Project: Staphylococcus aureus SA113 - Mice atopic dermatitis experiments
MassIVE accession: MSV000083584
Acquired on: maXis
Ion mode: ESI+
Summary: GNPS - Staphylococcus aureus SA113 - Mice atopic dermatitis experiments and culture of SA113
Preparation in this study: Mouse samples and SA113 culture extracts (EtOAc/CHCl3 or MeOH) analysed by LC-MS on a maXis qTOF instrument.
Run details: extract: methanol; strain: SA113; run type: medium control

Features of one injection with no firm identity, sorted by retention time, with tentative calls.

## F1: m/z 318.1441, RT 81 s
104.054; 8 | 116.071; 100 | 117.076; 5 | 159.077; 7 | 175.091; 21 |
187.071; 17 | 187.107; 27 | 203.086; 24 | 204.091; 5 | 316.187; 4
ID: [M+H]+ of C13H23N3O4S; a weak lead is Met-Ala-Pro, CSCCC(N)C(=O)NC(C)C(=O)N1CCCC1C(=O)O or something close to it.
Peaks:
- m/z 104.054 C4H10NS+
- m/z 116.071 C5H10NO2+
- m/z 159.077 C6H11N2O3+
- m/z 175.091 C7H15N2OS+
- m/z 187.071 C7H11N2O4+
- m/z 187.107 C8H15N2O3+
- m/z 203.086 C8H15N2O2S+
Possible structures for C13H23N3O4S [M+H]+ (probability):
- Met-Ala-Pro, CSCCC(N)C(=O)NC(C)C(=O)N1CCCC1C(=O)O: 0.60
- other: 0.40

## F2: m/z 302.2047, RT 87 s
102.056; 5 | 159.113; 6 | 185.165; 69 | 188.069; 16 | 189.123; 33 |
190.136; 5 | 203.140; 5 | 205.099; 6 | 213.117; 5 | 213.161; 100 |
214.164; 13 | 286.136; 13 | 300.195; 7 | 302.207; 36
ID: By mass alone: 102.056 C4H8NO2+. Ranked ion formulas (unconfirmed): C14H28N3O4+ 0.28. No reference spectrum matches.

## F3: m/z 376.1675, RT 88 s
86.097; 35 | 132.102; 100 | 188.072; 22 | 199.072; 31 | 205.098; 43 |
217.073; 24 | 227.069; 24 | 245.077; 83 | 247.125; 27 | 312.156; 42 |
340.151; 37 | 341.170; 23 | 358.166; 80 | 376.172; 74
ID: Ion C15H26N3O8+, likely [M+H]+ of C15H25N3O8; structure open. A better scan would help confirm this.
Peaks:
- m/z 86.097 C5H12N+
- m/z 132.102 C6H14NO2+
- m/z 188.072 C11H10NO2+
- m/z 199.072 C8H11N2O4+
- m/z 205.098 C11H13N2O2+
- m/z 217.073 C9H13O6+
- m/z 245.077 C9H13N2O6+
- m/z 312.156 C14H22N3O5+ (loss of CH2O2 + H2O)
- m/z 340.151 C15H22N3O6+ (loss of 2 H2O)
- m/z 376.172 C15H26N3O8+ (precursor)

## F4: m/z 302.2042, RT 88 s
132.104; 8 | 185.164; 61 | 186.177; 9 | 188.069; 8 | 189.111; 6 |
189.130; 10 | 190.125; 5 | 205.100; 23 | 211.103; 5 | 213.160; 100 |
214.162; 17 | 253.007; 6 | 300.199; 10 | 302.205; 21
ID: By mass alone: 132.104 C6H14NO2+. Ranked ion formulas (unconfirmed): C14H28N3O4+ 0.11. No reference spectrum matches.

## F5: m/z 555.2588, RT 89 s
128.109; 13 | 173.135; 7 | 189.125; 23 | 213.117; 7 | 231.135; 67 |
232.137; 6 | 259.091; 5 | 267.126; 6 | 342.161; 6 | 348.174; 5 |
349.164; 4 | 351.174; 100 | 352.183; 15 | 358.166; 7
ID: Precursor loses C8H13NO5 to 352.183. By mass alone: 128.109 C7H14NO+. Formula: undetermined. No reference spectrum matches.

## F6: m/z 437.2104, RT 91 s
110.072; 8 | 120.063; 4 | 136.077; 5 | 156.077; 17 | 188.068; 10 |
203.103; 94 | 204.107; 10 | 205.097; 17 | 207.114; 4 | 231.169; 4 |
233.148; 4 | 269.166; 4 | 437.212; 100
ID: Formula: undetermined. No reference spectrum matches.

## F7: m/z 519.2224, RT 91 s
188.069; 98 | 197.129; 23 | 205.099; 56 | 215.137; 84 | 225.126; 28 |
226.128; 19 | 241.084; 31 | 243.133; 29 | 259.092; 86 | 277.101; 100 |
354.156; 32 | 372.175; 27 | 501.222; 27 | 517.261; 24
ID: Ion C21H35N4O11+, likely [M+H]+ of C21H34N4O11; structure open. A better scan would help confirm this.
Peaks:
- m/z 197.129 C10H17N2O2+
- m/z 205.099 C11H13N2O2+
- m/z 226.128 C8H20NO6+
- m/z 243.133 C11H19N2O4+
- m/z 259.092 C10H15N2O6+
- m/z 354.156 C17H24NO7+
- m/z 372.175 C16H26N3O7+
- m/z 501.222 C21H33N4O10+ (loss of H2O)

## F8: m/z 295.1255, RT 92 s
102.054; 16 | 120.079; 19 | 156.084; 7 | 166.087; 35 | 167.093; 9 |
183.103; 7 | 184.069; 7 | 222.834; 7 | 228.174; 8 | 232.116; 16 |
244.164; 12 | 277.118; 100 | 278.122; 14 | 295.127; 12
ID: Precursor loses H2O to 277.118, C5H7NO3 to 166.087. By mass alone: 102.054 C4H8NO2+. Formula: undetermined. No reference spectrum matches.
